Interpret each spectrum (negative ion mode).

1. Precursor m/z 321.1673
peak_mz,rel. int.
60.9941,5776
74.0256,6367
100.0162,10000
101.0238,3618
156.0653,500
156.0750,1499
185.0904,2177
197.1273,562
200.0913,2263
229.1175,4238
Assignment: Fragments with one fitting formula: 101.0238 C4H5O3-, 74.0256 C2H4NO2-. Possible markers: 74.0256 (glycinate). Retention 308 s. CE 30.

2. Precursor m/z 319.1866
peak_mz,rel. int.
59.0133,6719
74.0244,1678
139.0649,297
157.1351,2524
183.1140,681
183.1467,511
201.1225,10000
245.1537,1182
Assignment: Precursor loses C6H10O5 to 157.1351. Fragments with one fitting formula: 157.1351 C8H17N2O-, 74.0244 C2H4NO2-, 59.0133 C2H3O2-. Possible markers: 74.0244 (glycinate). Retention 309 s. CE 30.

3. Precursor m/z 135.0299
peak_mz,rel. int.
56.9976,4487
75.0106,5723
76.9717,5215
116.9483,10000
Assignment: Composition C4H7O5-; not identified further. Much of the strong signal is not assigned to this ion. Retention 318 s. CE 30.

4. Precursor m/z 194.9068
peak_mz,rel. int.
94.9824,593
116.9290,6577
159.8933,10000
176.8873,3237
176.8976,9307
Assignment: Likely inorganic or metal-containing ion. Retention 317 s. CE 30.

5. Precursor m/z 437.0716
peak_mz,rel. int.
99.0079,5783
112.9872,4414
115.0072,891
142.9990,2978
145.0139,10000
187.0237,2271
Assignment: Tentative formulas, best first: C19H17O12- 0.74; C13H18N4O11P- 0.25. The first would be C19H18O12 as [M-H]-. Assuming C19H17O12-: fragment formulas: 187.0237 C7H7O6-, 145.0139 C5H5O5-, 142.9990 C5H3O5-, 112.9872 C4HO4-, 99.0079 C4H3O3-. Retention 309 s. CE 30.

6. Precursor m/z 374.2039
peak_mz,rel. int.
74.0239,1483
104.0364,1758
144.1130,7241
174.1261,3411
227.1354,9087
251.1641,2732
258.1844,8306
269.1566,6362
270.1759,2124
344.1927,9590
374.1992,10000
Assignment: Precursor loses CH2O to 344.1927. Fragments with one fitting formula: 74.0239 C2H4NO2-. Possible markers: 74.0239 (glycinate). Retention 317 s. CE 30.

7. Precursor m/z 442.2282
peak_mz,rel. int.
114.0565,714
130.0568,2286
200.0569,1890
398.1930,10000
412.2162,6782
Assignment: Fragments with one fitting formula: 114.0565 C5H8NO2-. Retention 310 s. CE 30.

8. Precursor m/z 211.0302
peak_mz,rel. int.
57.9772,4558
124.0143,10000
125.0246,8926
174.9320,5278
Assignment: Composition C7H7N4O2S-; not identified further. A better scan would help confirm this. Retention 308 s. CE 30.

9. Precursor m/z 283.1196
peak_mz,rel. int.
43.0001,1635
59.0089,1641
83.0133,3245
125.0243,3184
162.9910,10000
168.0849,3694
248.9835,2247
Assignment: Ion formula probably C14H19O6-. A better scan would help confirm this. Much of the strong signal is not assigned to this ion. The spectrum may be mixed. Retention 304 s. CE 30.

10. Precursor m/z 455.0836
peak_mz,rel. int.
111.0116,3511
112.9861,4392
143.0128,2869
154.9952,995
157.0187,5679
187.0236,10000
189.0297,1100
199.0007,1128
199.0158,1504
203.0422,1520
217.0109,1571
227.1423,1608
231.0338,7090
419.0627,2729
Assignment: Precursor loses 2 H2O to 419.0627. Retention 309 s. CE 30.

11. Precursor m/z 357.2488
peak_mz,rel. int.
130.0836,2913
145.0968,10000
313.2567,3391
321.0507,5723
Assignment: Ion formula probably C17H33N4O4-. A better scan would help confirm this. Retention 314 s. CE 30.

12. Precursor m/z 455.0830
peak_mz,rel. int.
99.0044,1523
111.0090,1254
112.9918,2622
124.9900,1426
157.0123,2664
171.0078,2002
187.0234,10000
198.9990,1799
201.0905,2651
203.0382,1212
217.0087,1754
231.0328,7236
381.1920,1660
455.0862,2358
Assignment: Fragments with one fitting formula: 111.0090 C5H3O3-. Retention 310 s. CE 30.

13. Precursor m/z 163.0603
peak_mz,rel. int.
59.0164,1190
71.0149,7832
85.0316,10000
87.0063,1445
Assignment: Composition C6H11O5-; not identified further. A better scan would help confirm this. Much of the strong signal is not assigned to this ion. Retention 306 s. CE 30.

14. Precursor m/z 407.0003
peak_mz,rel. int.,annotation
59.0142,762,C2H3O2-
96.9566,697,
170.9989,926,C6H5NO3S-•
285.0187,717,
285.0400,239,C15H9O6-
297.0043,732,
388.9945,1118,
406.9995,10000,C16H11N2O7S2- (precursor)
Assignment: Ion formula probably C16H11N2O7S2-. Retention 315 s. CE 30.

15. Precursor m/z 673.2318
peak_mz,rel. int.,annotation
150.0559,592,C8H8NO2-
244.0815,10000,C10H14NO6-
Assignment: Ion formula probably C25H41N2O19-. Retention 319 s. CE 30.

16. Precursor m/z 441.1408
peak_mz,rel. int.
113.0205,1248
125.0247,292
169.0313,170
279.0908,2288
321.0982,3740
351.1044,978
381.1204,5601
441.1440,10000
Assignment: Precursor loses C2H4O2 to 381.1204, C6H10O5 to 279.0908. Retention 312 s. CE 30.

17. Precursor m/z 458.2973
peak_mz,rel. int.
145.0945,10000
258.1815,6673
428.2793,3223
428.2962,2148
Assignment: Ion C21H40N5O6-, likely [M-H]- of C21H41N5O6; structure open. Retention 318 s. CE 30.

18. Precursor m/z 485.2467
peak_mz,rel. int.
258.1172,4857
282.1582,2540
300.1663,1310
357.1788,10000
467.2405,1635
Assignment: Tentative formulas, best first: C27H37N2O4S- 0.10; C23H37N2O9- 0.09. Retention 315 s. CE 30.

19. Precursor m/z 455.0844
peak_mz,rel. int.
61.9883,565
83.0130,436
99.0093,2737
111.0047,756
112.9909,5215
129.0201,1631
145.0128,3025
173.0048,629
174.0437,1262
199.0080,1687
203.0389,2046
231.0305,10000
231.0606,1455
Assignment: Fragments with one fitting formula: 129.0201 C5H5O4-, 99.0093 C4H3O3-. Retention 317 s. CE 30.

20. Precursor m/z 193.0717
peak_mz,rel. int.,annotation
43.0207,1270,
55.0188,765,C3H3O-
57.0351,779,C3H5O-
59.0147,2776,C2H3O2-
71.0151,1957,
73.0292,2646,C3H5O2-
73.9999,2886,
89.0243,10000,C3H5O3-
98.0024,1149,
Assignment: Ion C7H13O6-, likely [M-H]- of C7H14O6; structure open. Retention 306 s. CE 30.

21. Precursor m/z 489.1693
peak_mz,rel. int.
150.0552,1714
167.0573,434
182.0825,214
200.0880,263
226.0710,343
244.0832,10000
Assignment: Possibly a dimer of the ion at 244.0832. Tentative formulas, best first: C24H29N2O7S- 0.15. Retention 318 s. CE 30.

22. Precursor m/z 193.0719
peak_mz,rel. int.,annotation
43.0185,1213,C2H3O-
53.0044,385,
55.0190,588,C3H3O-
56.9970,399,
57.0378,598,
59.0133,4363,C2H3O2-
70.0059,221,
71.0150,5898,
73.0295,1355,C3H5O2-
74.0011,4319,
89.0244,10000,C3H5O3-
98.0028,2223,
Assignment: Ion C7H13O6-, likely [M-H]- of C7H14O6; structure open. Retention 302 s. CE 30.

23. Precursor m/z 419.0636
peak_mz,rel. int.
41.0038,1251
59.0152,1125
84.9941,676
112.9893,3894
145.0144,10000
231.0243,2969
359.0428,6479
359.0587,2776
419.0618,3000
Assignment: Precursor loses C2H4O2 to 359.0428. Fragments with one fitting formula: 41.0038 C2HO-. Retention 317 s. CE 30.

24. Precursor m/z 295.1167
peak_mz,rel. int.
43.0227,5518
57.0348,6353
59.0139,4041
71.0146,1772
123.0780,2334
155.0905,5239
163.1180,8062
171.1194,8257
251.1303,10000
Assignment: Ion formula probably C15H19O6-. A better scan would help confirm this. Retention 312 s. CE 30.

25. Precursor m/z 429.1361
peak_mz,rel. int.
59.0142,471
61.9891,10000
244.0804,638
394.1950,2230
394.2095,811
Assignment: Tentative formulas, best first: C14H25N2O13- 0.12. Retention 318 s. CE 30.

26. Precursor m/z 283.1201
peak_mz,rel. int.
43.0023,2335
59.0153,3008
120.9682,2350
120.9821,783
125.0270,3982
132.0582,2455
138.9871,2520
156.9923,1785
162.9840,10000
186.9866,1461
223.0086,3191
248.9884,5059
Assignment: Ion formula probably C14H19O6-. A better scan would help confirm this. Much of the strong signal is not assigned to this ion. The spectrum may be mixed. Retention 309 s. CE 30.

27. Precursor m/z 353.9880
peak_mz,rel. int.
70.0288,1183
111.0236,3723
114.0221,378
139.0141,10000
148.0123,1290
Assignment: Fragments with one fitting formula: 139.0141 C5H3N2O3-, 70.0288 C3H4NO-. Retention 303 s. CE 30.

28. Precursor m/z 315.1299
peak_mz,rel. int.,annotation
41.9989,611,CNO-
70.0288,789,
87.0634,352,
96.0146,924,
109.0407,394,
114.0181,1913,
129.0667,1071,C5H9N2O2-
131.0471,3130,C4H7N2O3-
140.0830,6011,C6H10N3O-
158.0954,10000,
182.0906,9575,
200.1068,1334,
229.1412,571,
255.2311,2411,
Assignment: Ion formula probably C12H19N4O6-. Retention 312 s. CE 30.

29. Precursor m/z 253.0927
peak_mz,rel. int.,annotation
59.0149,10000,C2H3O2-
71.0152,1187,
72.9952,602,
83.0151,1283,
87.0136,750,
89.0293,1423,
101.0252,2932,C4H5O3-
113.0226,428,
174.9311,266,
Assignment: Ion C9H17O8-, likely [M-H]- of C9H18O8; structure open. A better scan would help confirm this. Retention 311 s. CE 30.
Structure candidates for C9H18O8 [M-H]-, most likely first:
OCC(O)COC1OC(CO)C(O)C(O)C1O: 0.29
2-(alpha-galactosyl)glycerol, OCC(CO)OC1OC(CO)C(O)C(O)C1O: 0.24
monogalactosylglycerol, OCC1OC(C(O)(CO)CO)C(O)C(O)C1O: 0.05
OCC(O)C(O)C(O)C1OC(CO)C(O)C1O: 0.03
none of these: 0.39

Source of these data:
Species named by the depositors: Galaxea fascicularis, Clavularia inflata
MS platform: ABI Sciex 6600 TripleTOF
Preparation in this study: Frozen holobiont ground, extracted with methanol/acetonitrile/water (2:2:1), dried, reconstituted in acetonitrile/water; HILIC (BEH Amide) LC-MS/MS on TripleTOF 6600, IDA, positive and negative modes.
Time: 72 h
Material: whole coral holobiont
Treatment: heat stress (33 °C)
Method: HILIC, negative mode
Run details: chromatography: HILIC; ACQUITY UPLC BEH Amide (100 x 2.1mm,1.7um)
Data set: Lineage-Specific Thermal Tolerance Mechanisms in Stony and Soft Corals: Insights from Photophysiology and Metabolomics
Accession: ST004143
